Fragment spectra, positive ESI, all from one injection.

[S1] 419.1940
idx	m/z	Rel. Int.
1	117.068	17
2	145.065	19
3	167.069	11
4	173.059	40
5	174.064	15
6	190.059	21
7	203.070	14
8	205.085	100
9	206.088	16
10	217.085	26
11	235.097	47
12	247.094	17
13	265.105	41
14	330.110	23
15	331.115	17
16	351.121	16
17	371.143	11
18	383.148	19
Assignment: Likely metal adduct ion. Confidence 0.56. Retention 218 s.

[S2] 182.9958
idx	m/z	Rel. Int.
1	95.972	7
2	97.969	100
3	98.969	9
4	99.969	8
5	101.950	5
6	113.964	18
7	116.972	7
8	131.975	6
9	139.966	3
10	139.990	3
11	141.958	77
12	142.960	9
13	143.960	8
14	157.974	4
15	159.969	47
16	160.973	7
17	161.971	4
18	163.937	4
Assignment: Likely inorganic or metal-containing ion. Confidence 0.80. Retention 597 s.

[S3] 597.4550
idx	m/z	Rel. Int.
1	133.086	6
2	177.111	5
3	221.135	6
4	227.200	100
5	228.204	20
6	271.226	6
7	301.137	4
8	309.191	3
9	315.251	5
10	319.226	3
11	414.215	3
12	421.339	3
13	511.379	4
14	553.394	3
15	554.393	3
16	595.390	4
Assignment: Tentative composition C31H65O10+. The call may need more than this one scan. Confidence 0.63. Retention 380 s.
Peak assignments: 133.086 = C6H13O3+; 177.111 = C8H17O4+; 221.135 = C10H21O5+; 227.200 = C14H27O2+; 271.226 = C16H31O3+; 315.251 = C18H35O4+
Ranked candidates for C31H64O10 [M+H]+: 0.09 CCCCOC(C)COC(C)COC(C)COC(C)COC(C)COC(C)COC(C)COC(C)COC(C)CO; 0.08 CCCCOCC(C)OCC(C)OCC(C)OCC(C)OCC(C)OCC(C)OCC(C)OCC(C)OCC(C)O; 0.83 something else

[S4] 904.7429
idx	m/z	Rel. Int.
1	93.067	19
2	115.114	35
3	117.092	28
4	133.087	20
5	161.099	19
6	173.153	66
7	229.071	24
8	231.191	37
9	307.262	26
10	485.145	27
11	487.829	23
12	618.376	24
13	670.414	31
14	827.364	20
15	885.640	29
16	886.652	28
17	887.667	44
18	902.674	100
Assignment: Tentative composition C58H98NO6+. A better scan would help confirm this. Retention 474 s.

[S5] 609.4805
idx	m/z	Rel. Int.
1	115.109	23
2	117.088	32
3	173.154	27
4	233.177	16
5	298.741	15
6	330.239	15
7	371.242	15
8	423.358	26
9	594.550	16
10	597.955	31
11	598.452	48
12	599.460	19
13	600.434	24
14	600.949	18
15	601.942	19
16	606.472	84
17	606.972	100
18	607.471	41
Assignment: Tentative composition C35H65N2O6+. This ion alone may not settle the call. Retention 530 s.

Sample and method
Organism: Homo sapiens
Instrument: maXis
Study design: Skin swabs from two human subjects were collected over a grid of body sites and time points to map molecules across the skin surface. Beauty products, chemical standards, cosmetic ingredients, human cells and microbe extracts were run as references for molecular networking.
Material: skin swab
Dataset: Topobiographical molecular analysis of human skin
